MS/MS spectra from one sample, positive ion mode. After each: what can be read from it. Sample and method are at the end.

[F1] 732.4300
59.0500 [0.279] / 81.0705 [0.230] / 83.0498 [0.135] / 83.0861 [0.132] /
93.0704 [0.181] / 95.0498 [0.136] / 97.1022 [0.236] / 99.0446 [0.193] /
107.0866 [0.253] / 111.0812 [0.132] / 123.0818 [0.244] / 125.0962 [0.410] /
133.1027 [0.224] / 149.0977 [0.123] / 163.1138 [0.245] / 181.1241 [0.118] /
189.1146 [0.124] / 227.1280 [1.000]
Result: Fragments with one fitting formula: 107.0866 C8H11+, 97.1022 C7H13+, 93.0704 C7H9+, 83.0861 C6H11+, 81.0705 C6H9+, 59.0500 C3H7O+. Ranked ion formulas (unconfirmed): C40H62NO11+ 0.16. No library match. Observed at 284 s.

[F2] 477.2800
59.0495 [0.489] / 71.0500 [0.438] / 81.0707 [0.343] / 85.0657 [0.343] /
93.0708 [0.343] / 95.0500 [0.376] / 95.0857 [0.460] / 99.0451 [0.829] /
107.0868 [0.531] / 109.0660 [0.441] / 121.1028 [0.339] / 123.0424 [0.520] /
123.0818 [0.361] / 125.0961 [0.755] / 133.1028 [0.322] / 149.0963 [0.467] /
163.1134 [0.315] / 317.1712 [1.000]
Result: Fragments with one fitting formula: 121.1028 C9H13+, 109.0660 C7H9O+, 107.0868 C8H11+, 95.0857 C7H11+, 93.0708 C7H9+, 81.0707 C6H9+, 59.0495 C3H7O+. Ranked ion formulas (unconfirmed): C22H41N2O9+ 0.11. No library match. Observed at 278 s.

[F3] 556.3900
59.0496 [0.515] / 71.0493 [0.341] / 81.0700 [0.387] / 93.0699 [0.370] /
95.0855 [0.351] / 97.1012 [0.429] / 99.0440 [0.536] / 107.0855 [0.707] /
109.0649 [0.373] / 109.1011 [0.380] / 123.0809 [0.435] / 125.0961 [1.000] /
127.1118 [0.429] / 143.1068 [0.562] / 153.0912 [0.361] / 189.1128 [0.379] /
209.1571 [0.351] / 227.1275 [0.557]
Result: Fragments with one fitting formula: 97.1012 C7H13+, 81.0700 C6H9+, 59.0496 C3H7O+. Formula: undetermined. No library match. Observed at 270 s.

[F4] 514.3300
71.0494 [0.412] <C4H7O+> / 81.0707 [0.267] <C6H9+> / 83.0499 [0.291] <C5H7O+> / 93.0699 [0.318] <C7H9+> /
95.0855 [0.318] <C7H11+> / 99.0441 [1.000] <C5H7O2+> / 107.0857 [0.458] <C8H11+> / 109.0647 [0.311] <C7H9O+> /
111.0804 [0.297] <C7H11O+> / 123.0807 [0.303] / 125.0964 [0.561] / 133.1032 [0.294] /
149.0981 [0.298] / 153.0913 [0.324] <C9H13O2+> / 165.0933 [0.378] / 167.1093 [0.350] /
183.1043 [0.417] / 211.1362 [0.290]
Result: Best ion formula, uncertain: C27H48NO8+. Estimated probability 0.81. Observed at 270 s.

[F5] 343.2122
57.0702 [0.345] <C4H9+> / 67.0545 [0.370] <C5H7+> / 71.0857 [0.266] <C5H11+> / 81.0699 [0.419] <C6H9+> /
93.0698 [0.328] <C7H9+> / 95.0157 [0.326] / 95.0854 [0.807] <C7H11+> / 97.1010 [0.376] <C7H13+> /
99.0803 [0.310] <C6H11O+> / 107.0854 [0.352] <C8H11+> / 109.1011 [1.000] <C8H13+> / 125.0960 [0.479] /
133.1014 [0.306] <C10H13+> / 155.1066 [0.414] <C9H15O2+> / 163.1115 [0.417] <C11H15O+> / 189.1123 [0.399] <C9H17O4+> /
227.1273 [0.536] <C12H19O4+> / 325.2007 [0.275] <C18H29O5+>
Result: Likely formula C18H30O6 ([M+H]+, ion C18H31O6+). Estimated probability 0.85. Observed at 294 s.

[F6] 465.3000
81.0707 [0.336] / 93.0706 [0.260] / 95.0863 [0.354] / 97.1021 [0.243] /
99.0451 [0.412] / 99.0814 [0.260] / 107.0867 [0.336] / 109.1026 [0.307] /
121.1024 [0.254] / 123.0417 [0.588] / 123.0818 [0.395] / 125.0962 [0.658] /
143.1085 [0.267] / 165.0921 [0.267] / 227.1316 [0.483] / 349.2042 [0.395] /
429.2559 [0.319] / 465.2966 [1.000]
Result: Fragments with one fitting formula: 121.1024 C9H13+, 109.1026 C8H13+, 107.0867 C8H11+, 97.1021 C7H13+, 95.0863 C7H11+, 93.0706 C7H9+, 81.0707 C6H9+. Formula: undetermined. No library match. Observed at 270 s.

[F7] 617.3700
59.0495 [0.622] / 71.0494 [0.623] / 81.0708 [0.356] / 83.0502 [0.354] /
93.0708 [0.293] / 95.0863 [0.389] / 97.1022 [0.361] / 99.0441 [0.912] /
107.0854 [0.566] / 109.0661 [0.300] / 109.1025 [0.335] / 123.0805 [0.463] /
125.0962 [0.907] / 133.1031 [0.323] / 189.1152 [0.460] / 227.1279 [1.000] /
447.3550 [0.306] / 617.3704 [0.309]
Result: Fragments with one fitting formula: 109.1025 C8H13+, 109.0661 C7H9O+, 97.1022 C7H13+, 95.0863 C7H11+, 93.0708 C7H9+, 81.0708 C6H9+, 59.0495 C3H7O+. Formula: undetermined. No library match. Observed at 279 s.

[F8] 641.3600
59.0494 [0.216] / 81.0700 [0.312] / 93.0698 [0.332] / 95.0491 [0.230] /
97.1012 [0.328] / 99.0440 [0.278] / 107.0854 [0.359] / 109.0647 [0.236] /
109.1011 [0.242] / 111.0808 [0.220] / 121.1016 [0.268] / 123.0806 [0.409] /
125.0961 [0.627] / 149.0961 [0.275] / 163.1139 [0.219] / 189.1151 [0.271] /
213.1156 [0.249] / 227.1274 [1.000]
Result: Fragments with one fitting formula: 121.1016 C9H13+, 97.1012 C7H13+, 59.0494 C3H7O+. Formula: undetermined. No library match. Observed at 291 s.

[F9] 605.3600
59.0496 [0.466] <C3H7O+> / 67.0551 [0.259] <C5H7+> / 81.0700 [0.376] <C6H9+> / 85.0658 [0.310] <C5H9O+> /
95.0865 [0.291] <C7H11+> / 97.1013 [0.377] <C7H13+> / 107.0856 [0.408] <C8H11+> / 109.1023 [0.266] <C8H13+> /
111.0818 [0.261] <C7H11O+> / 121.1027 [0.267] <C9H13+> / 123.0821 [0.276] / 125.0963 [1.000] /
143.1087 [0.315] / 175.0990 [0.260] / 189.1127 [0.602] <C9H17O4+> / 213.1159 [0.266] /
227.1312 [0.741] / 245.1416 [0.291]
Result: Likely formula C30H52O12 ([M+H]+, ion C30H53O12+). Estimated probability 0.78. Observed at 264 s.

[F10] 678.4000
55.0546 [0.364] <C4H7+> / 59.0495 [1.000] <C3H7O+> / 81.0705 [0.246] <C6H9+> / 83.0491 [0.482] <C5H7O+> /
89.0605 [0.233] <C4H9O2+> / 93.0700 [0.340] <C7H9+> / 95.0854 [0.368] <C7H11+> / 97.1009 [0.387] <C7H13+> /
99.0450 [0.247] <C5H7O2+> / 101.0600 [0.292] <C5H9O2+> / 107.0854 [0.385] <C8H11+> / 109.0659 [0.242] <C7H9O+> /
109.1022 [0.280] <C8H13+> / 123.0819 [0.243] / 125.0976 [0.536] / 149.0978 [0.230] /
189.1148 [0.254] / 227.1275 [0.617] <C12H19O4+>
Result: Best ion formula, uncertain: C33H60NO13+. This spectrum alone may not be enough to confirm it. Estimated probability 0.68. Observed at 294 s.

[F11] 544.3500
55.0546 [0.195] <C4H7+> / 59.0495 [1.000] <C3H7O+> / 71.0493 [0.253] <C4H7O+> / 81.0699 [0.270] <C6H9+> /
83.0491 [0.265] <C5H7O+> / 85.0647 [0.203] <C5H9O+> / 93.0698 [0.401] <C7H9+> / 95.0500 [0.173] <C6H7O+> /
95.0854 [0.292] <C7H11+> / 99.0439 [0.441] <C5H7O2+> / 107.0854 [0.411] <C8H11+> / 109.0647 [0.232] <C7H9O+> /
109.1011 [0.280] <C8H13+> / 111.0802 [0.185] <C7H11O+> / 123.0804 [0.193] / 125.0961 [0.510] /
143.1068 [0.230] <C8H15O2+> / 149.0960 [0.188] <C10H13O+>
Result: Likely formula C28H46O9 ([M+NH4]+, ion C28H50NO9+). Estimated probability 0.81. Observed at 296 s.

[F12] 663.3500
55.0551 [0.156] <C4H7+> / 67.0550 [0.152] <C5H7+> / 81.0707 [0.149] <C6H9+> / 83.0864 [0.170] <C6H11+> /
97.1012 [0.509] <C7H13+> / 107.0856 [0.273] <C8H11+> / 121.1013 [0.243] <C9H13+> / 125.0962 [0.853] /
149.0962 [0.260] <C10H13O+> / 153.0931 [0.144] / 167.1091 [0.134] / 171.1042 [0.171] /
189.1123 [0.728] <C9H17O4+> / 227.1275 [1.000] <C12H19O4+> / 228.1346 [0.189] / 245.1382 [0.246] <C12H21O5+> /
415.2340 [0.300] <C21H35O8+> / 457.2516 [0.137]
Result: Likely formula C32H54O14 ([M+H]+, ion C32H55O14+). Estimated probability 0.87. Observed at 265 s.

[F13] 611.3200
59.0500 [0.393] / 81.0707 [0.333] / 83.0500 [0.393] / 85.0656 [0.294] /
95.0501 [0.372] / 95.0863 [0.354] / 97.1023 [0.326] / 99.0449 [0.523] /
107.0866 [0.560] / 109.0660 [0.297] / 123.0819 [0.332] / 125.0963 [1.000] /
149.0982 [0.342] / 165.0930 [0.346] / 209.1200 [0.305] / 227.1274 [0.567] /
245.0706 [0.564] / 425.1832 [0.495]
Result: Fragments with one fitting formula: 107.0866 C8H11+, 97.1023 C7H13+, 95.0863 C7H11+, 81.0707 C6H9+, 59.0500 C3H7O+. Formula: undetermined. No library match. Observed at 283 s.

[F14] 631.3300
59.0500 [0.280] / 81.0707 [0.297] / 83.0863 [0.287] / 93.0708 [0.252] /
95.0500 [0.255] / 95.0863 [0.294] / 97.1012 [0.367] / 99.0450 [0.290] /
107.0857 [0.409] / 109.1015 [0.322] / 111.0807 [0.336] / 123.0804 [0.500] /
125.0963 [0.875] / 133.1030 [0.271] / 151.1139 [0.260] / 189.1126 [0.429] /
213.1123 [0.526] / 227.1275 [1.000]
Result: Fragments with one fitting formula: 109.1015 C8H13+, 107.0857 C8H11+, 97.1012 C7H13+, 95.0863 C7H11+, 93.0708 C7H9+, 83.0863 C6H11+, 81.0707 C6H9+, 59.0500 C3H7O+. Formula: undetermined. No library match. Observed at 268 s.

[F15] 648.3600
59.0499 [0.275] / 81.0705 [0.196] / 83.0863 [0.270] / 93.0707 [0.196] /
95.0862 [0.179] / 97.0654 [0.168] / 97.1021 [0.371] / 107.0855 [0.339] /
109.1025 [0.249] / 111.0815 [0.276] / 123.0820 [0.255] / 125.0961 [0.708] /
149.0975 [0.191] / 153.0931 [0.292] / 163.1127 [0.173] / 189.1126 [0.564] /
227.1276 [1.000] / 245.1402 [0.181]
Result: Fragments with one fitting formula: 109.1025 C8H13+, 97.1021 C7H13+, 95.0862 C7H11+, 93.0707 C7H9+, 83.0863 C6H11+, 81.0705 C6H9+, 59.0499 C3H7O+. Ranked ion formulas (unconfirmed): C31H54NO13+ 0.14. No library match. Observed at 273 s.

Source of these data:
Source: Homo sapiens
Acquired on: Q Exactive
Preparation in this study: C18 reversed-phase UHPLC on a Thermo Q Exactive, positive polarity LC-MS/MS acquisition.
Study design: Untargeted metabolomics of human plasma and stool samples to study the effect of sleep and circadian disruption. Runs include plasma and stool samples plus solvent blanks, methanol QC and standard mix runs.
Material: feces
Method: C18 RP-UHPLC, positive mode, Q Exactive
Study: ONR HumanStudy
